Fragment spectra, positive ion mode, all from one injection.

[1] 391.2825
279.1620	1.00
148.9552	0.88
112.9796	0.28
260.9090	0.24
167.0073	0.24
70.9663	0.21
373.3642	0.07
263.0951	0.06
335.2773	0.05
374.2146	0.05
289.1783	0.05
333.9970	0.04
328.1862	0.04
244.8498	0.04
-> Tentative composition C24H39O4+. A better scan would help confirm this. Some main peaks are unassigned, so the spectrum may be mixed. It comes off at 6 s.

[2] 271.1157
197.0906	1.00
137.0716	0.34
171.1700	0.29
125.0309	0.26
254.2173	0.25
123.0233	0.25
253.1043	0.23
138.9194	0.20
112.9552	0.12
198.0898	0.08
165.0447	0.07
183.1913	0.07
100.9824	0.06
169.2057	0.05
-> Precursor loses H2O to 253.1043. Small ions: 137.0716 C7H9N2O+. It comes off at 203 s.

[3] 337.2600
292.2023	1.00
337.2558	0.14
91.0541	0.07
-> Precursor loses C2H7N to 292.2023. Small ions: 91.0541 C7H7+. Formula candidates: C18H33N4O2+ (69% of fragment height). It comes off at 324 s.

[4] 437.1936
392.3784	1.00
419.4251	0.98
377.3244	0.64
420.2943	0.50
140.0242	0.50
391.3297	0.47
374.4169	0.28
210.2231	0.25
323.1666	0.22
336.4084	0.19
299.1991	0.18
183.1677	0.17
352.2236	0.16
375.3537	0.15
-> Tentative composition C24H30NaO6+. It comes off at 538 s.

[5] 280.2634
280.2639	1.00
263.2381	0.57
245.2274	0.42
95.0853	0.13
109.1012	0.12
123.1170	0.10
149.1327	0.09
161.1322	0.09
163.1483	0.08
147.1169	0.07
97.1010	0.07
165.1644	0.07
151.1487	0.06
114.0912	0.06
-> Likely the lipid FA 18:2 amide (C18H33NO, [M+H]+). Confidence 0.78. It comes off at 1078 s.
Peaks:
280.2639 = C18H34NO+ precursor
263.2381 = C18H31O+ (loss of NH3)
245.2274 = C18H29+ (loss of H2O + NH3)
165.1644 = C12H21+ (loss of C6H13NO)
163.1483 = C12H19+ (loss of C6H15NO)
151.1487 = C11H19+ (loss of C7H15NO)
149.1327 = C11H17+ (loss of C7H17NO)
147.1169 = C11H15+ (loss of C7H19NO)
123.1170 = C9H15+ (loss of C9H19NO)
114.0912 = C6H12NO+ (loss of C12H22)
109.1012 = C8H13+ (loss of C10H21NO)
97.1010 = C7H13+ (loss of C11H21NO)
95.0853 = C7H11+ (loss of C11H23NO)

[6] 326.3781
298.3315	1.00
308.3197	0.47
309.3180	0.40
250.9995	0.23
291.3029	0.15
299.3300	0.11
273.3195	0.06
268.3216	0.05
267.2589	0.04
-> Tentative composition C22H48N+. Some main peaks are unassigned, so the spectrum may be mixed. It comes off at 1218 s.

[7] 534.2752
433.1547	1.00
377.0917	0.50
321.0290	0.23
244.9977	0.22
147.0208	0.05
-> Formula candidates: C25H46NO7P2+ (100% of fragment height). It comes off at 1239 s.

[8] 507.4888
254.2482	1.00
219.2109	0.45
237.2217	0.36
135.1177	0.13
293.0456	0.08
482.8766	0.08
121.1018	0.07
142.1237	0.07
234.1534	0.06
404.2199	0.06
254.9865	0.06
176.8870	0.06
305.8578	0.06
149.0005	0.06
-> Tentative composition C32H63N2O2+. A better scan would help confirm this. Confidence 0.89. It comes off at 1242 s.
Peaks:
254.2482 = C16H32NO+
237.2217 = C16H29O+
219.2109 = C16H27+
142.1237 = C8H16NO+
135.1177 = C10H15+
121.1018 = C9H13+

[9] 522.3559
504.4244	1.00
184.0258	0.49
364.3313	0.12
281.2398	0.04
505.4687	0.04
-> Ion formula C26H53NO7P+; adduct and structure open. A better scan would help confirm this. Some main peaks are unassigned, so the spectrum may be mixed. It comes off at 1257 s.

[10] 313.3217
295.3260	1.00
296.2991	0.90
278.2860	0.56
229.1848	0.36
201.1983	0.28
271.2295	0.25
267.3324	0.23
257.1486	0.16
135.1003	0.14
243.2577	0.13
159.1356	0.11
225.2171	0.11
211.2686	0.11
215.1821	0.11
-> Tentative composition C19H41N2O+. Some main peaks are unassigned, so the spectrum may be mixed. It comes off at 1336 s.

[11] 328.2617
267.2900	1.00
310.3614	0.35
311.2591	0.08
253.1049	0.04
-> Ion formula C20H35NNaO+; adduct and structure open. This ion alone may not settle the call. Some main peaks are unassigned, so the spectrum may be mixed. It comes off at 1402 s.

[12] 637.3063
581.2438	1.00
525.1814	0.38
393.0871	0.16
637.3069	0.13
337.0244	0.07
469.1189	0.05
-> Precursor loses C4H8 to 581.2438. Formula candidates: C29H49O15+ (92% of fragment height). Top candidate: [M+H]+ of C29H48O15. If C29H49O15+: main product ions: 581.2438 C25H41O15+, 525.1814 C21H33O15+, 469.1189 C17H25O15+, 393.0871 C11H21O15+, 337.0244 C7H13O15+. It comes off at 1427 s.

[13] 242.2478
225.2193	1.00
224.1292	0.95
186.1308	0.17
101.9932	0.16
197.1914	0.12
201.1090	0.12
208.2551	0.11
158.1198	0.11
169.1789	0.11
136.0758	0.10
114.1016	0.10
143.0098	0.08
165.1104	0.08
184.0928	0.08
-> Tentative composition C15H32NO+. Some main peaks are unassigned, so the spectrum may be mixed. It comes off at 1504 s.

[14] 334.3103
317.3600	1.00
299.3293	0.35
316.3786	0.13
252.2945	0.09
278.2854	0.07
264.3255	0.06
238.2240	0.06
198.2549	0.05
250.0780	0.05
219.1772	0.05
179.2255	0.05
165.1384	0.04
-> Tentative composition C22H40NO+. Some main peaks are unassigned, so the spectrum may be mixed. It comes off at 1736 s.

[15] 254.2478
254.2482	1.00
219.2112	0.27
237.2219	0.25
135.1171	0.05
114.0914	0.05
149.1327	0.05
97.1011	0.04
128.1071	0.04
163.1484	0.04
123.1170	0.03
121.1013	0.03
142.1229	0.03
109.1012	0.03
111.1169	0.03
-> A weak lead: FA 16:1 amide, C16H31NO, [M+H]+. Confidence 0.52. It comes off at 1749 s.
Peaks:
254.2482 = C16H32NO+ precursor
237.2219 = C16H29O+ (loss of NH3)
219.2112 = C16H27+ (loss of H2O + NH3)
142.1229 = C8H16NO+ (loss of C8H16)
135.1171 = C10H15+ (loss of C6H17NO)
128.1071 = C7H14NO+ (loss of C9H18)
123.1170 = C9H15+ (loss of C7H17NO)
121.1013 = C9H13+ (loss of C7H19NO)
114.0914 = C6H12NO+ (loss of C10H20)
111.1169 = C8H15+ (loss of C8H17NO)
109.1012 = C8H13+ (loss of C8H19NO)
97.1011 = C7H13+ (loss of C9H19NO)

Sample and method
Organism or sample type: Homo sapiens
MS platform: LTQ Orbitrap Velos
Preparation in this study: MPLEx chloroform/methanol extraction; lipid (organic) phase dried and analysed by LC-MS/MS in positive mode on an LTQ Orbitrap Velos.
Method: lipidomics, positive mode
Treatment: mock infection
Time: 12 hours
Material: Calu-3 2B4 cells
Data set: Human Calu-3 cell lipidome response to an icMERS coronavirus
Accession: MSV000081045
